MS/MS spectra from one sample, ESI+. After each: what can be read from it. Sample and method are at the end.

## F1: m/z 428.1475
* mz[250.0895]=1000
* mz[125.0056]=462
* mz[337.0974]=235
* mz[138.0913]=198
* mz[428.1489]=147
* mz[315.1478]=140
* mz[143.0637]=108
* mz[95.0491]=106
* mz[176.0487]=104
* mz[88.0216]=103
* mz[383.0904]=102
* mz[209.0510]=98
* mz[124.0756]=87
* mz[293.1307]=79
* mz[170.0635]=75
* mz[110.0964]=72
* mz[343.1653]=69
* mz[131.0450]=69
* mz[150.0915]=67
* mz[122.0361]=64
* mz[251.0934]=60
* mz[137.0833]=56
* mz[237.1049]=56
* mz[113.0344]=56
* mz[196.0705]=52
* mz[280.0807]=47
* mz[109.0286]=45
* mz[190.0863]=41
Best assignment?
Losses from the precursor: C2H7N to 383.0904. Low-mass fragments fit 150.0915 C9H12NO+, 138.0913 C8H12NO+, 124.0756 C7H10NO+, 113.0344 C4H5N2O2+, 110.0964 C7H12N+, 95.0491 C6H7O+. Tentative formulas, best first: C18H26N3O7S+ 0.15. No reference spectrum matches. tR 1.9 min.

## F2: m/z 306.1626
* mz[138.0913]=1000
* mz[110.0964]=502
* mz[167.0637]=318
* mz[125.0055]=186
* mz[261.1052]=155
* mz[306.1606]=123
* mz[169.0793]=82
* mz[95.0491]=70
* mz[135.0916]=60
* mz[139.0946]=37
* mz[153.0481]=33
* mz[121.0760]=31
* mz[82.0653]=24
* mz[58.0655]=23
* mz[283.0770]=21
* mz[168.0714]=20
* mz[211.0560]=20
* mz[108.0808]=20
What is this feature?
Ion formula probably C16H24N3OS+. (p = 0.58). tR 1.9 min.
Peak formulas, by exact mass: 306.1606 = C16H24N3OS+ (precursor); 261.1052 = C14H17N2OS+; 169.0793 = C8H13N2S+; 167.0637 = C8H11N2S+; 138.0913 = C8H12NO+; 135.0916 = C8H11N2+; 125.0055 = C6H5OS+; 110.0964 = C7H12N+; 95.0491 = C6H7O+
Candidates for C16H23N3OS [M+H]+, with the chance of each: CCOc1ccc(NC(=S)NN=C2CCCCC2C)cc1: 0.08; 1-(cycloheptylideneamino)-3-(4-ethoxyphenyl)thiourea, CCOc1ccc(NC(=S)NN=C2CCCCCC2)cc1: 0.04; CCOc1ccc(NC(=S)NN=C2CCC(C)CC2)cc1: 0.04; not listed: 0.84

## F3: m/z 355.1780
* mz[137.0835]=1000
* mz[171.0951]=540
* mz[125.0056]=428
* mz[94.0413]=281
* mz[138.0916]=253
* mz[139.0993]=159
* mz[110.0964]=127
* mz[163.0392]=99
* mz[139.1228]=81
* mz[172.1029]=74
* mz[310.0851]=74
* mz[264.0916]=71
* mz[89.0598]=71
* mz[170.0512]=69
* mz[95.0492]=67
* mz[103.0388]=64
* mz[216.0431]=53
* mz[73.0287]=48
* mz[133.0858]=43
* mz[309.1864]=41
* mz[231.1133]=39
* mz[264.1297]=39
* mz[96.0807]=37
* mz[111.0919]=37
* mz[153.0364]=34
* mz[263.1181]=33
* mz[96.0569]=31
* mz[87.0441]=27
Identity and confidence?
Low-mass fragments fit 139.1228 C8H15N2+, 138.0916 C8H12NO+, 110.0964 C7H12N+, 103.0388 C4H7O3+, 95.0492 C6H7O+, 89.0598 C4H9O2+. No formula scored well. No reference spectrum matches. tR 2.0 min.

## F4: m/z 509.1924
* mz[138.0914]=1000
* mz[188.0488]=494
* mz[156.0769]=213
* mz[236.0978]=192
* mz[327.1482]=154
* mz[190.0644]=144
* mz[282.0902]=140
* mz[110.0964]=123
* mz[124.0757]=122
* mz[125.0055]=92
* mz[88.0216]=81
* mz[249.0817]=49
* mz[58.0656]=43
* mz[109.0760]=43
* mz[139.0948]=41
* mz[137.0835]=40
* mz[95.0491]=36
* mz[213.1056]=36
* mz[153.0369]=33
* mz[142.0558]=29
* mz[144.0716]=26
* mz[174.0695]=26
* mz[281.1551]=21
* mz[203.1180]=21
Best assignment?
Low-mass fragments fit 138.0914 C8H12NO+, 124.0757 C7H10NO+, 110.0964 C7H12N+. No formula scored well. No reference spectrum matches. tR 2.0 min.

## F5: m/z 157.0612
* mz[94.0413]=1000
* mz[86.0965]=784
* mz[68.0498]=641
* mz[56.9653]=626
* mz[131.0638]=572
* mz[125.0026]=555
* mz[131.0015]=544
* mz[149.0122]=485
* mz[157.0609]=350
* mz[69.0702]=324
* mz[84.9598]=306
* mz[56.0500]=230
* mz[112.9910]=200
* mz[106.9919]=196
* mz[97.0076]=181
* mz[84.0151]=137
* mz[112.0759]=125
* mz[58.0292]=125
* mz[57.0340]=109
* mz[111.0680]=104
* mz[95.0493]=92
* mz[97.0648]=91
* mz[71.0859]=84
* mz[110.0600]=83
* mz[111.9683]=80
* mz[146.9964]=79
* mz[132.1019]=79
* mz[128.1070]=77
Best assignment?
Low-mass fragments fit 110.0600 C6H8NO+, 95.0493 C6H7O+, 69.0702 C5H9+, 68.0498 C4H6N+, 58.0292 C2H4NO+, 57.0340 C3H5O+, 56.0500 C3H6N+. No formula scored well. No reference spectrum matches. tR 2.1 min.

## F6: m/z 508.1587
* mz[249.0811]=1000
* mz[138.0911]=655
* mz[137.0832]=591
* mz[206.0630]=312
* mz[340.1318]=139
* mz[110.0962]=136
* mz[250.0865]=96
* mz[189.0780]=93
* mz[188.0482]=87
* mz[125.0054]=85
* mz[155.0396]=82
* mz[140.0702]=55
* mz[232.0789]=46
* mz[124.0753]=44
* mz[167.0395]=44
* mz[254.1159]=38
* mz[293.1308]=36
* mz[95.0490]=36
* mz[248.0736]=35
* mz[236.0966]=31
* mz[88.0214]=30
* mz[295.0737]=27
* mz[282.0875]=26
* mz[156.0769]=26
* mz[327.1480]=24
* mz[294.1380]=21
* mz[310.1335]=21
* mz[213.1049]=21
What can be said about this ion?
Low-mass fragments fit 110.0962 C7H12N+. Tentative formulas, best first: C19H30N3O11S+ 0.24. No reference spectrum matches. tR 2.1 min.

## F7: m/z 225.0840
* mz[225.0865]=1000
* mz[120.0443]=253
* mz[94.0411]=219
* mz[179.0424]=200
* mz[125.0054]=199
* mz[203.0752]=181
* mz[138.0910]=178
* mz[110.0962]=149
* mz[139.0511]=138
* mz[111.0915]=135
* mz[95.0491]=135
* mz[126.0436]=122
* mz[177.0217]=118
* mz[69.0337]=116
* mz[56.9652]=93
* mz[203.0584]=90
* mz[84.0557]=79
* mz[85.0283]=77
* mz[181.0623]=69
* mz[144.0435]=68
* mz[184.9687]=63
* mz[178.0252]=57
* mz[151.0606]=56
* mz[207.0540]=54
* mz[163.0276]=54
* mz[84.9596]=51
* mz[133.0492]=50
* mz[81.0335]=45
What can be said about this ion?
Losses from the precursor: C2H6O to 179.0424. Low-mass fragments fit 111.0915 C6H11N2+, 85.0283 C4H5O2+, 81.0335 C5H5O+, 69.0337 C4H5O+. No formula scored well. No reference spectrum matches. tR 2.3 min.

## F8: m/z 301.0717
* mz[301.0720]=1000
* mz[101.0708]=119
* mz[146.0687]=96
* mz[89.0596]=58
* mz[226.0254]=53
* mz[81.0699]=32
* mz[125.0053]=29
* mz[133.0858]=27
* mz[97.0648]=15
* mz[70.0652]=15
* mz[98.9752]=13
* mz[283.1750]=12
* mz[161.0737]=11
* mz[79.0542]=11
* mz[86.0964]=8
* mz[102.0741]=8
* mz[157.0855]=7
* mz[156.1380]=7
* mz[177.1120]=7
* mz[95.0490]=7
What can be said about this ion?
[M+Na]+ of C12H14N4O2S, probably Sulfisomidine, Cc1cc(NS(=O)(=O)c2ccc(N)cc2)nc(C)n1. Likely class: Benzene and substituted derivatives. (p = 0.77). tR 2.3 min.
Peak formulas, by exact mass: 301.0720 = C12H14N4NaO2S+ (precursor); 146.0687 = C6H9N3Na+; 125.0053 = C6H5OS+; 101.0708 = C4H9N2O+; 97.0648 = C6H9O+; 95.0490 = C6H7O+; 81.0699 = C6H9+; 79.0542 = C6H7+; 70.0652 = C4H8N+
Candidates for C12H14N4O2S [M+Na]+, with the chance of each: Sulfisomidine, Cc1cc(NS(=O)(=O)c2ccc(N)cc2)nc(C)n1: 0.77; not listed: 0.23

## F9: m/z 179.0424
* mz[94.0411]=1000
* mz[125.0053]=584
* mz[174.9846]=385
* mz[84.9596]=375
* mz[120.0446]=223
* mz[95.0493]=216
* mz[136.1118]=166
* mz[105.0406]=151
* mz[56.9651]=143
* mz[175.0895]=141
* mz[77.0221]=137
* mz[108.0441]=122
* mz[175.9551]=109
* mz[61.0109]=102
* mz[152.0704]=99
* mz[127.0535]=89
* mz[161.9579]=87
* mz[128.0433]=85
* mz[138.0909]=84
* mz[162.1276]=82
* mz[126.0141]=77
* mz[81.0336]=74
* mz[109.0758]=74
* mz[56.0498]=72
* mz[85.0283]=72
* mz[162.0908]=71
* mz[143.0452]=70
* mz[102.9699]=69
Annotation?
Low-mass fragments fit 143.0452 C5H7N2O3+, 85.0283 C4H5O2+, 81.0336 C5H5O+, 56.0498 C3H6N+. No formula scored well. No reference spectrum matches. tR 2.3 min.

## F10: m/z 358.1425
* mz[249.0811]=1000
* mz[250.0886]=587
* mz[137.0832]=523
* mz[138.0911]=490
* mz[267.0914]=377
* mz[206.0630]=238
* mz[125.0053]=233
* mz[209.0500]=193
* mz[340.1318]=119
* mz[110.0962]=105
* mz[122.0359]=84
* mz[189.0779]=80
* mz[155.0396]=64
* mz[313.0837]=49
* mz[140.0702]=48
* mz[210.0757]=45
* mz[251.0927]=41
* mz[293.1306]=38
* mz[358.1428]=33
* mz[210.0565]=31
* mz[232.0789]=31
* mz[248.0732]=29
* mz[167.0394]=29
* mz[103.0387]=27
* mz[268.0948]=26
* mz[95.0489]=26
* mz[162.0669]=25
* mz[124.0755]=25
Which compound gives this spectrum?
Probably not a sample metabolite as such: iron adduct ion, FeC16H30O5+. (p = 0.60). tR 2.3 min.

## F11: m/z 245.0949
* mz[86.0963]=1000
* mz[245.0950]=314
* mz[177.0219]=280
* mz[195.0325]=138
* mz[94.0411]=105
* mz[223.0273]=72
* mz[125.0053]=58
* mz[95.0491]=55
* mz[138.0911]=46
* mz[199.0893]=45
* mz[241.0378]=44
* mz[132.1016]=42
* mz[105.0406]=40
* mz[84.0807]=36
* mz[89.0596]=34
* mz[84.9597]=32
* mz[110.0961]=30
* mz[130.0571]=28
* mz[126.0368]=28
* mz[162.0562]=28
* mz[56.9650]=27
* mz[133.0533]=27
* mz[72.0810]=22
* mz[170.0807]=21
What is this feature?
Ion formula probably C10H17N2O3S+. (p = 0.68). tR 2.3 min.
Peak formulas, by exact mass: 245.0950 = C10H17N2O3S+ (precursor); 199.0893 = C9H15N2OS+; 138.0911 = C8H12NO+; 132.1016 = C6H14NO2+; 125.0053 = C6H5OS+; 95.0491 = C6H7O+; 94.0411 = C6H6O+•; 86.0963 = C5H12N+

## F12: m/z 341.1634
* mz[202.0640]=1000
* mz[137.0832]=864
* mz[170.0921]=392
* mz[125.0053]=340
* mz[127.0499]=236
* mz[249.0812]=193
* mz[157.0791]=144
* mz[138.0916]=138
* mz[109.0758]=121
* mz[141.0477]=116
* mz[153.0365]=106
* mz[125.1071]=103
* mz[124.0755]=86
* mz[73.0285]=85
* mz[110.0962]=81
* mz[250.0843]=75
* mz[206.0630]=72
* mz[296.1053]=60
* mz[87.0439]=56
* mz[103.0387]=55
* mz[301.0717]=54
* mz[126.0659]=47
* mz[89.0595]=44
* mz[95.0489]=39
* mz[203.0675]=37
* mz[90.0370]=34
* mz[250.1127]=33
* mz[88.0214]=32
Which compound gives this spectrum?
[M+H]+ of C15H24N4O3S; a weak lead is C=CCNC(=C[N+](=O)[O-])NCCSCc1ccc(CN(C)C)o1 or something close to it. Likely class: Organonitrogen compounds. (p = 0.50). tR 2.3 min.
Peak formulas, by exact mass: 296.1053 = C13H18N3O3S+; 249.0812 = C13H15NO2S+•; 206.0630 = C11H12NOS+; 202.0640 = C7H12N3O2S+; 170.0921 = C7H12N3O2+; 157.0791 = C7H13N2S+; 153.0365 = C8H9OS+; 141.0477 = C6H9N2S+; 138.0916 = C8H12NO+; 137.0832 = C8H11NO+•; 127.0499 = C5H7N2O2+; 126.0659 = C5H8N3O+; 125.1071 = C7H13N2+; 125.0053 = C6H5OS+; 124.0755 = C7H10NO+; 110.0962 = C7H12N+; 109.0758 = C6H9N2+; 103.0387 = C4H7O3+; 87.0439 = C4H7O2+; 73.0285 = C3H5O2+

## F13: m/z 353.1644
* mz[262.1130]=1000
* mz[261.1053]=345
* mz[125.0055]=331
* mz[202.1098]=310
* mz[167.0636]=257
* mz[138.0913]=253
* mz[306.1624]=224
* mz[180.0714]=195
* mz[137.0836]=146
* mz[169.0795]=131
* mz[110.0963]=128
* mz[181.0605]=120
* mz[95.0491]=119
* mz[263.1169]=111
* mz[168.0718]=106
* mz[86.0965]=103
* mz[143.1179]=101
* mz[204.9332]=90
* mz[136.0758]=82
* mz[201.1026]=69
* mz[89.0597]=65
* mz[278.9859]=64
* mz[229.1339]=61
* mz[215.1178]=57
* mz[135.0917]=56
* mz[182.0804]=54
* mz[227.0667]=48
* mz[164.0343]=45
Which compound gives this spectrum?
Low-mass fragments fit 143.1179 C7H15N2O+, 138.0913 C8H12NO+, 136.0758 C8H10NO+, 135.0917 C8H11N2+, 110.0963 C7H12N+, 95.0491 C6H7O+, 89.0597 C4H9O2+, 86.0965 C5H12N+. No formula scored well. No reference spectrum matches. tR 2.3 min.

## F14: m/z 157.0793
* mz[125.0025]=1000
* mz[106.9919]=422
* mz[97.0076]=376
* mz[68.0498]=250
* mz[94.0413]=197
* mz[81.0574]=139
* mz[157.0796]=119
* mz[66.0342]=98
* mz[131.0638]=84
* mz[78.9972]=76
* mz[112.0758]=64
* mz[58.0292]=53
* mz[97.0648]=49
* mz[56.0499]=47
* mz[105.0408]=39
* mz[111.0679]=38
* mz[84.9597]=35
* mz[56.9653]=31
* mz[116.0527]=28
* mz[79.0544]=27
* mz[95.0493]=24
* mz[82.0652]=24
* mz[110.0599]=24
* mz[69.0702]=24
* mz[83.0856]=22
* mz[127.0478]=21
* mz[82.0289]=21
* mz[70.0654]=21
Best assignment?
Low-mass fragments fit 68.0498 C4H6N+, 66.0342 C4H4N+. No formula scored well. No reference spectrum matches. tR 2.3 min.

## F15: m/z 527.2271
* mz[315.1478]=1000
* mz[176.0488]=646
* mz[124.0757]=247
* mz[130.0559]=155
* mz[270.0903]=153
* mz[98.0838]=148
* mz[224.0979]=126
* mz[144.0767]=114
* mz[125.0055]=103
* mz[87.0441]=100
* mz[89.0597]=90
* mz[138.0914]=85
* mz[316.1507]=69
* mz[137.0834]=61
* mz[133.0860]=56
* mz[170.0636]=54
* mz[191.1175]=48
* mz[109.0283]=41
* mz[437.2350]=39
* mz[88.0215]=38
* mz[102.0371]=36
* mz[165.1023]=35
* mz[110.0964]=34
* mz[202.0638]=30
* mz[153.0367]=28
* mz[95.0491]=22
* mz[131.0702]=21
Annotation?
Low-mass fragments fit 144.0767 C5H10N3O2+, 138.0914 C8H12NO+, 124.0757 C7H10NO+, 89.0597 C4H9O2+, 87.0441 C4H7O2+. No formula scored well. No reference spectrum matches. tR 2.3 min.

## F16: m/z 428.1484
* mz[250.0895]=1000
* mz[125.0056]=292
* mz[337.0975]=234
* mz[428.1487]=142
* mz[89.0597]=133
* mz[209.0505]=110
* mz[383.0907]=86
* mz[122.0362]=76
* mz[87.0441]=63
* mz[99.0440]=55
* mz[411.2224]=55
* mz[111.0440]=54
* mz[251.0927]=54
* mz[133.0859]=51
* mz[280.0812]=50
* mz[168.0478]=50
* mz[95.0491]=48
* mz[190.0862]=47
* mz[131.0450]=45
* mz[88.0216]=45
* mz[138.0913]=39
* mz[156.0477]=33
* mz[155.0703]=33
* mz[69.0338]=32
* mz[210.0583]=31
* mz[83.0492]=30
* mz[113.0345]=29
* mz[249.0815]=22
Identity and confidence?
Low-mass fragments fit 111.0440 C6H7O2+, 99.0440 C5H7O2+, 89.0597 C4H9O2+, 87.0441 C4H7O2+. Tentative formulas, best first: C18H26N3O7S+ 0.27. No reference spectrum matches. tR 2.4 min.

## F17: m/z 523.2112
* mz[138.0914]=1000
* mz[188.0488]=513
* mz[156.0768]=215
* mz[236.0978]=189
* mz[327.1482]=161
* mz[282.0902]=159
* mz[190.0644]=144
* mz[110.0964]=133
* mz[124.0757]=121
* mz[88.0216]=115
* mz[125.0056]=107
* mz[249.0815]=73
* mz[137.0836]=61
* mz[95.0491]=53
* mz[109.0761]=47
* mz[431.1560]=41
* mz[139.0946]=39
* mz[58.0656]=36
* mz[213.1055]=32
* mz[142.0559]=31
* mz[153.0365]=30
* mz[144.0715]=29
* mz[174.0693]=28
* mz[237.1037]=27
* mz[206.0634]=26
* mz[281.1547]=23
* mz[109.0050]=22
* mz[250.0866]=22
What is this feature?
Low-mass fragments fit 138.0914 C8H12NO+, 124.0757 C7H10NO+, 110.0964 C7H12N+, 95.0491 C6H7O+. No formula scored well. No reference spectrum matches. tR 2.4 min.

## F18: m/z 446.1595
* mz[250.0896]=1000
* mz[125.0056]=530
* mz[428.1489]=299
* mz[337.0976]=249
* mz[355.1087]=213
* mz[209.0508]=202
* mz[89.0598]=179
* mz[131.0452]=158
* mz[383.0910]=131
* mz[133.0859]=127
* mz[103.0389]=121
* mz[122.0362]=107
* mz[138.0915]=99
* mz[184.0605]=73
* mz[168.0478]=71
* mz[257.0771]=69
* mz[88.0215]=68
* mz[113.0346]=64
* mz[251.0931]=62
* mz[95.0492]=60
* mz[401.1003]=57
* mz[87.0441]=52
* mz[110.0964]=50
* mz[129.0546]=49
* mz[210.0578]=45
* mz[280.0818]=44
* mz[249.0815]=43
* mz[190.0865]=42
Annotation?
Losses from the precursor: H2O to 428.1489. Low-mass fragments fit 138.0915 C8H12NO+, 113.0346 C4H5N2O2+, 103.0389 C4H7O3+, 95.0492 C6H7O+, 89.0598 C4H9O2+, 87.0441 C4H7O2+. Often a marker: 89.0598 (polyethylene glycol unit); isomers are possible. Tentative formulas, best first: C18H28N3O8S+ 0.25. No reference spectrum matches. tR 2.4 min.

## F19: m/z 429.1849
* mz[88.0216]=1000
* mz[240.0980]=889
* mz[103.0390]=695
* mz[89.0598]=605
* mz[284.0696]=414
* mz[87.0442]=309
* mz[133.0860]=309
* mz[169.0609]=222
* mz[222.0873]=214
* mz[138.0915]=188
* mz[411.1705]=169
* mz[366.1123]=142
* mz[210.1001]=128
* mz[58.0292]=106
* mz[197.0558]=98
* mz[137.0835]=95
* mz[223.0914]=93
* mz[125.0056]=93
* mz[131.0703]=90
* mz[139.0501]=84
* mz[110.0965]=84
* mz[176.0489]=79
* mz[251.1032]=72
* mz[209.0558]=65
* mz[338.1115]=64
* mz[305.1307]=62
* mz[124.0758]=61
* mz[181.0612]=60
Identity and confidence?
Low-mass fragments fit 169.0609 C7H9N2O3+, 139.0501 C6H7N2O2+, 138.0915 C8H12NO+, 131.0703 C6H11O3+, 124.0758 C7H10NO+, 110.0965 C7H12N+, 103.0390 C4H7O3+, 89.0598 C4H9O2+, 87.0442 C4H7O2+, 58.0292 C2H4NO+. Often a marker: 89.0598 (polyethylene glycol unit); isomers are possible. No formula scored well. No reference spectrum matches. tR 2.5 min.

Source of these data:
Organism: Homo sapiens
Acquired on: Q Exactive
Study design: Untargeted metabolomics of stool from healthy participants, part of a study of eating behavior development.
Sample: clinical group: healthy; material: stool; extract: ethanol-water (9:1); method: C18 RP-UHPLC, Q Exactive, positive mode
Title: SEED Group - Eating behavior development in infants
Tags: Metabolomics
Accession: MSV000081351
